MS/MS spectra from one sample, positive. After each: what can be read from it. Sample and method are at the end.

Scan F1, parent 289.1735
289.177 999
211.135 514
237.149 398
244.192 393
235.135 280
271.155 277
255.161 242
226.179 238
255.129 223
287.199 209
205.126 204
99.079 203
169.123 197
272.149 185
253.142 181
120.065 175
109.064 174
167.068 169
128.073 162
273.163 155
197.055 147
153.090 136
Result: By mass alone: 120.065 C4H10NO3+. It comes off at 2.8 min.

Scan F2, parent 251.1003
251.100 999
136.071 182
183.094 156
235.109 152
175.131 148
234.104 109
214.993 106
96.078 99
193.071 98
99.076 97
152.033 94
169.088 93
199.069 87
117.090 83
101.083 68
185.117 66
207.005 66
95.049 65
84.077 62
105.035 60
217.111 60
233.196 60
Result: Best ion formula, uncertain: C10H16N2NaO4+. Another ion of the same compound would help confirm this. It comes off at 1.4 min.

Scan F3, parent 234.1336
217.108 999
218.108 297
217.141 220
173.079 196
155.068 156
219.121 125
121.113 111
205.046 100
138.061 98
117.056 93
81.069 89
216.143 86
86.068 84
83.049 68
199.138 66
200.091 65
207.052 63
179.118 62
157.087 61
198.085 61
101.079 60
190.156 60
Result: The ion is C10H20NO5+. It comes off at 1.5 min.

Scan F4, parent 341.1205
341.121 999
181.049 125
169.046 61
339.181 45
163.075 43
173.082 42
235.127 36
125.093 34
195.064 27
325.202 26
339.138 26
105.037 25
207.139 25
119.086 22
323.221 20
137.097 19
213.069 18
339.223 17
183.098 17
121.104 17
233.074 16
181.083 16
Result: Best ion formula, uncertain: C14H22NaO8+. (p = 0.59). It comes off at 3.4 min.
Peaks: 119.086: C9H11+; 125.093: C6H14NaO+; 137.097: C9H13O+; 163.075: C10H11O2+; 169.046: C6H10NaO4+; 173.082: C8H13O4+; 181.049: C9H9O4+; 181.083: C8H14NaO3+; 183.098: C8H16NaO3+; 195.064: C8H12NaO4+; 341.121: C14H22NaO8+ (precursor)

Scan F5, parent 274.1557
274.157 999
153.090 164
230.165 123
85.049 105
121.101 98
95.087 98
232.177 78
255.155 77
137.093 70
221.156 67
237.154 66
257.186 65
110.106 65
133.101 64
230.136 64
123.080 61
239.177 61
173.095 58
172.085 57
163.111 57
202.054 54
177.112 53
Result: Precursor loses CO2 to 230.165. By mass alone: 133.101 C10H13+. It comes off at 3.5 min.

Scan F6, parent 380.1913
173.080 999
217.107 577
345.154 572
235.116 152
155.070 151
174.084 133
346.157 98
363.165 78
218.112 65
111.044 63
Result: [M+NH4]+ of C16H26O9, probably O=C(O)CCCCC(=O)OCCOCCOC(=O)CCCCC(=O)O. Class: Carboxylic acids and derivatives. (p = 0.77). It comes off at 3.4 min.
Peaks: 111.044: C6H7O2+; 155.070: C8H11O3+; 173.080: C8H13O4+ from *CCOC(=O)CCCCC(=O)O; 217.107: C10H17O5+ from *CCOCCOC(=O)CCCCC(=O)O; 235.116: C10H19O6+ from *OCCOCCOC(=O)CCCCC(=O)O; 345.154: C16H25O8+; 363.165: C16H27O9+
Chance of each structure for C16H26O9 [M+NH4]+: O=C(O)CCCCC(=O)OCCOCCOC(=O)CCCCC(=O)O: 0.77; something else: 0.23

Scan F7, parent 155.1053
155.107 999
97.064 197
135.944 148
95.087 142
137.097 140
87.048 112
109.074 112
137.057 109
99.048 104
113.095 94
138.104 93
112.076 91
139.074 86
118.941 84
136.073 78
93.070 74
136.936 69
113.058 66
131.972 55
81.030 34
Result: Best ion formula, uncertain: C9H15O2+. A better scan would help confirm this. It comes off at 1.3 min.

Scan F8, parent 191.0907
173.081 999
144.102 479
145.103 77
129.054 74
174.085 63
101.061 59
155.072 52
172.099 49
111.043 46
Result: Best ion formula, uncertain: C8H15O5+. A better scan would help confirm this. (p = 0.81). It comes off at 1.8 min.
Peaks: 101.061: C5H9O2+; 111.043: C6H7O2+; 129.054: C6H9O3+; 173.081: C8H13O4+

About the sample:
Source given for the study: Homo sapiens
Instrument: maXis
Preparation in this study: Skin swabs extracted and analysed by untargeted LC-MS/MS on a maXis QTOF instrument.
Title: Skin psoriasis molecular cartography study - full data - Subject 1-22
Keywords: Skin, Psoriasis
